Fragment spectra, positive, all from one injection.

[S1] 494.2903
peakList = {91.0546: (3, "C7H7+"), 95.0857: (3, "C7H11+"), 100.1123: 2, 107.0859: 2, 109.1013: (3, "C8H13+"), 119.0494: (3, "C8H7O+"), 121.0649: 1, 121.1010: (4, "C9H13+"), 135.1174: (5, "C10H15+"), 136.0390: 2, 137.0597: (46, "C8H9O2+"), 138.0630: 4, 149.1328: (3, "C11H17+"), 151.0392: (3, "C8H7O3+"), 154.0500: 1, 164.0694: 1, 166.0498: (20, "C8H8NO3+"), 167.0556: 4, 168.0656: (25, "C8H10NO3+"), 169.0689: 2, 191.1794: 25, 192.1822: 4, 194.0805: 1, 234.1116: 1, 301.1187: 8, 302.1037: (7, "C16H16NO5+"), 303.1095: 3, 304.1179: (3, "C16H18NO5+"), 343.2270: (3, "C22H31O3+"), 358.2382: (41, "C22H32NO3+"), 359.2409: 9, 360.2441: 1, 492.2509: 6, 494.2905: (100, "C30H40NO5+ (precursor)")}
-> C30H40NO5+; most likely C30H39NO5 as [M+H]+. No structure assigned. tR 8.3 min.

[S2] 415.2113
peakList = {91.0547: (6, "C7H7+"), 93.0699: 3, 95.0859: (5, "C7H11+"), 105.0697: (4, "C8H9+"), 107.0501: (11, "C7H7O+"), 107.0859: (10, "C8H11+"), 109.1021: (5, "C8H13+"), 112.0218: 14, 119.0858: (100, "C9H11+"), 120.0890: 10, 121.1013: (5, "C9H13+"), 129.0496: 3, 129.0707: (4, "C10H9+"), 133.0651: 3, 135.0802: (12, "C9H11O+"), 135.1174: (5, "C10H15+"), 145.1014: (5, "C11H13+"), 149.1323: 3, 167.0855: 4, 171.0811: (8, "C12H11O+"), 181.1015: 3, 191.1795: 18, 209.1326: (10, "C16H17+"), 227.1433: (9, "C16H19O+"), 237.1268: 3, 245.1100: 6, 254.1548: 8, 341.2129: 3, 365.1676: 3, 401.1447: 9, 415.2117: (6, "C24H31O6+ (precursor)")}
-> C24H31O6+; most likely C24H30O6 as [M+H]+. No structure assigned. tR 8.7 min.

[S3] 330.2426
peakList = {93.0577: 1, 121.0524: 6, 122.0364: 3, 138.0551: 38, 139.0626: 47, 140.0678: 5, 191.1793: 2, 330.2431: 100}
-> Formula candidates: C21H32NO2+ 0.80. Top candidate: [M+H]+ of C21H31NO2. tR 8.3 min.

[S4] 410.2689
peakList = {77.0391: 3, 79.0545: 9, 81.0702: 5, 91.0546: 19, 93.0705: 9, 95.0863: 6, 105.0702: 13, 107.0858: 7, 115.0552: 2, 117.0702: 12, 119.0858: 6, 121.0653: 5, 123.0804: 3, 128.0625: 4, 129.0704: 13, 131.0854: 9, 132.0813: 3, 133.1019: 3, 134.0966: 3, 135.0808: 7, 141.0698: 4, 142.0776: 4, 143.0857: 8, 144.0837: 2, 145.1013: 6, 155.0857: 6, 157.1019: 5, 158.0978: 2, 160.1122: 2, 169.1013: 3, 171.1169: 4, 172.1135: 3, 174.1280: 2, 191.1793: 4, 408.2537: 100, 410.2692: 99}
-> Best ion formula, uncertain: C26H36NO3+. tR 8.2 min.

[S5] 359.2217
peakList = {72.0814: 6, 95.0858: (8, "C7H11+"), 105.0701: (6, "C8H9+"), 107.0862: (6, "C8H11+"), 109.1013: (6, "C8H13+"), 119.0862: (8, "C9H11+"), 121.0648: (5, "C8H9O+"), 121.1018: (8, "C9H13+"), 133.1007: (5, "C10H13+"), 135.1168: (6, "C10H15+"), 145.1005: (5, "C11H13+"), 149.1324: (6, "C11H17+"), 159.1169: (5, "C12H15+"), 191.1792: 15, 215.1791: (8, "C16H23+"), 271.2421: (9, "C20H31+"), 341.2108: (6, "C22H29O3+"), 357.2070: 8, 359.2221: (100, "C22H31O4+ (precursor)")}
-> C22H31O4+; most likely C22H30O4 as [M+H]+. No structure assigned. tR 8.3 min.

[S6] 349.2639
peakList = {95.0858: (6, "C7H11+"), 135.1165: (6, "C10H15+"), 158.0453: 11, 191.1792: 12, 214.1458: (6, "C14H18N2+•"), 349.2637: (100, "C24H33N2+ (precursor)")}
-> Best ion formula, uncertain: C24H33N2+. tR 8.2 min.

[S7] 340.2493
peakList = {135.1173: (7, "C10H15+"), 136.0620: (100, "C5H6N5+"), 137.0626: 5, 191.1796: 13, 203.0820: 6, 338.2128: 13, 338.2703: 11, 340.2505: (44, "C20H30N5+ (precursor)")}
-> Best ion formula, uncertain: C20H30N5+. tR 8.2 min.

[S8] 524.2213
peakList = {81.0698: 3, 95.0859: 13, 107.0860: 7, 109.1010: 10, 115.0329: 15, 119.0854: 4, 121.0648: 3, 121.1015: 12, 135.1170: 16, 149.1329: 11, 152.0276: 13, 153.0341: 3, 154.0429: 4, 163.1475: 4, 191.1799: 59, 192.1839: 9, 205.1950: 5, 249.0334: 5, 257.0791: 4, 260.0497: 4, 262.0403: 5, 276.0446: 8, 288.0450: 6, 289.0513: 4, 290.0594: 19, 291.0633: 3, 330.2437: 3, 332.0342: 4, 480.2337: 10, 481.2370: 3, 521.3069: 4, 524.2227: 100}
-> Mass differences fit CO2 to 480.2337. Low-mass fragments fit 149.1329 C11H17+, 135.1170 C10H15+, 121.1015 C9H13+, 119.0854 C9H11+, 109.1010 C8H13+, 107.0860 C8H11+, 95.0859 C7H11+. tR 8.6 min.

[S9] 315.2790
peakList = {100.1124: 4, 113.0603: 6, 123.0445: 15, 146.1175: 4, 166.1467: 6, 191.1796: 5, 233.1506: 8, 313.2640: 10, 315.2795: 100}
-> Best ion formula, uncertain: C21H35N2+. This ion alone may not settle the call. tR 8.1 min.

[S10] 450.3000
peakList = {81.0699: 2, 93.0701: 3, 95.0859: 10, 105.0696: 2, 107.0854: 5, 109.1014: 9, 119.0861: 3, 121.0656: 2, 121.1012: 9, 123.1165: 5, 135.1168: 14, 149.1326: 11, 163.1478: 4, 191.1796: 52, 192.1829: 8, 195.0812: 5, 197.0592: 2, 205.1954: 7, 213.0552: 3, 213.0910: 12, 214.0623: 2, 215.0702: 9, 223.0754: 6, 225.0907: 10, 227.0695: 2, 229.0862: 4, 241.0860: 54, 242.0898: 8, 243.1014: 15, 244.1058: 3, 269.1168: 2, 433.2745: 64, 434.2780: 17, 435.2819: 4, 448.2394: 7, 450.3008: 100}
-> Formula candidates: C29H40NO3+ 0.81; C21H44N3O5S+ 0.10. Assuming C29H40NO3+: assigned ions: 433.2745 C29H37O3+, 243.1014 C15H15O3+, 241.0860 C15H13O3+, 229.0862 C14H13O3+, 225.0907 C15H13O2+, 223.0754 C15H11O2+, 215.0702 C13H11O3+, 213.0910 C14H13O2+, 213.0552 C13H9O3+, 205.1954 C15H25+, 195.0812 C14H11O+, 163.1478 C12H19+, 149.1326 C11H17+, 135.1168 C10H15+, 123.1165 C9H15+, 121.1012 C9H13+, 119.0861 C9H11+, 109.1014 C8H13+, 107.0854 C8H11+, 95.0859 C7H11+, 93.0701 C7H9+. Mass differences fit NH3 to 433.2745. tR 8.6 min.

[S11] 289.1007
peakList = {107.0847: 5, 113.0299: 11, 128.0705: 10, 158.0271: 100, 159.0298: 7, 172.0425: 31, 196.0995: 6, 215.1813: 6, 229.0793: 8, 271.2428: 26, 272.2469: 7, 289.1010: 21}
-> Formula candidates: C15H17N2O2S+ 0.64. Top candidate: [M+H]+ of C15H16N2O2S. Assuming C15H17N2O2S+: assigned ions: 229.0793 C13H13N2S+, 172.0425 C7H10NO2S+, 158.0271 C6H8NO2S+, 128.0705 C6H10NO2+, 107.0847 C8H11+. tR 8.3 min.

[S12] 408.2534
peakList = {77.0390: (3, "C6H5+"), 79.0545: (7, "C6H7+"), 81.0702: (4, "C6H9+"), 91.0545: (20, "C7H7+"), 93.0705: (7, "C7H9+"), 95.0856: (8, "C7H11+"), 105.0702: (12, "C8H9+"), 107.0857: (8, "C8H11+"), 115.0549: (3, "C9H7+"), 117.0699: (11, "C9H9+"), 119.0858: (7, "C9H11+"), 120.0816: (3, "C8H10N+"), 121.0648: (6, "C8H9O+"), 123.0808: (3, "C8H11O+"), 128.0627: (3, "C10H8+•"), 129.0700: (11, "C10H9+"), 131.0853: (9, "C10H11+"), 132.0819: (3, "C9H10N+"), 133.1009: (3, "C10H13+"), 134.0963: (3, "C9H12N+"), 135.0807: (10, "C9H11O+"), 141.0699: (3, "C11H9+"), 143.0853: (8, "C11H11+"), 144.0834: 3, 145.1006: (4, "C11H13+"), 146.0970: (3, "C10H12N+"), 148.1123: (3, "C10H14N+"), 155.0859: (3, "C12H11+"), 157.1013: (6, "C12H13+"), 169.1014: (3, "C13H13+"), 171.1171: (3, "C13H15+"), 185.1317: (2, "C14H17+"), 188.1062: (3, "C12H14NO+"), 191.1792: 4, 200.1073: (2, "C13H14NO+"), 408.2540: (100, "C26H34NO3+ (precursor)")}
-> C26H34NO3+; most likely C26H33NO3 as [M+H]+. No structure assigned. tR 8.2 min.

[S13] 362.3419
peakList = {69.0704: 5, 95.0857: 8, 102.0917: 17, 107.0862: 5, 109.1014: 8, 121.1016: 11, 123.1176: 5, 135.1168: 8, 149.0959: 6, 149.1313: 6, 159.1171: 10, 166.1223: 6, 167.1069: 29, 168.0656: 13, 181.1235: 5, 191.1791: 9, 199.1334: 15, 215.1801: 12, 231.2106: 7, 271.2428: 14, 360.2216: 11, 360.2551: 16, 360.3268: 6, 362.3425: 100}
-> Best ion formula, uncertain: C24H44NO+. tR 8.5 min.

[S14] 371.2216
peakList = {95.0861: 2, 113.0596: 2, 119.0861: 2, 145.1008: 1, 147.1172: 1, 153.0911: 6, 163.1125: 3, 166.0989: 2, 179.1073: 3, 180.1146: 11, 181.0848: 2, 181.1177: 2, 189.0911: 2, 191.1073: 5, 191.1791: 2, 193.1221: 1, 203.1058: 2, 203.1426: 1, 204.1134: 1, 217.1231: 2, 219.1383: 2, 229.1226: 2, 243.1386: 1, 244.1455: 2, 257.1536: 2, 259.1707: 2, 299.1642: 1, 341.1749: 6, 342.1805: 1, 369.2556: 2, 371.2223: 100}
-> Formula candidates: C23H31O4+ 0.86. Assuming C23H31O4+: peaks explained: 341.1749 C21H25O4+, 299.1642 C19H23O3+, 259.1707 C17H23O2+, 257.1536 C17H21O2+, 243.1386 C16H19O2+, 229.1226 C15H17O2+, 219.1383 C14H19O2+, 217.1231 C14H17O2+, 203.1426 C14H19O+, 203.1058 C13H15O2+, 193.1221 C12H17O2+, 191.1073 C12H15O2+, 189.0911 C12H13O2+, 181.0848 C10H13O3+, 179.1073 C11H15O2+, 163.1125 C11H15O+, 153.0911 C9H13O2+, 147.1172 C11H15+, 145.1008 C11H13+, 119.0861 C9H11+, 113.0596 C6H9O2+, 95.0861 C7H11+. tR 8.6 min.

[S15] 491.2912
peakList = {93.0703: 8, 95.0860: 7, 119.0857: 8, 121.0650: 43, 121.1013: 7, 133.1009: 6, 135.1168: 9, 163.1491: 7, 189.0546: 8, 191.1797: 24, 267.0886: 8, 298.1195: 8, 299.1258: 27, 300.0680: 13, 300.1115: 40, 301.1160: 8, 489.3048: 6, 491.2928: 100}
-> Formula candidates: C30H39N2O4+ 0.11. Low-mass fragments fit 163.1491 C12H19+, 135.1168 C10H15+, 133.1009 C10H13+, 121.1013 C9H13+, 119.0857 C9H11+, 95.0860 C7H11+, 93.0703 C7H9+. tR 8.7 min.

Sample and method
Source: Smenospongia (sponge)
Preparation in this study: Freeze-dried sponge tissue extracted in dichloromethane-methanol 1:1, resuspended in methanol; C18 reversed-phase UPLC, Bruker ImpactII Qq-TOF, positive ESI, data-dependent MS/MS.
Sample: setting: Florida Keys; extract: dichloromethane-methanol (1:1); material: frozen sponge tissue; method: C18 reversed phase, positive ESI, Bruker ImpactII Qq-TOF
Data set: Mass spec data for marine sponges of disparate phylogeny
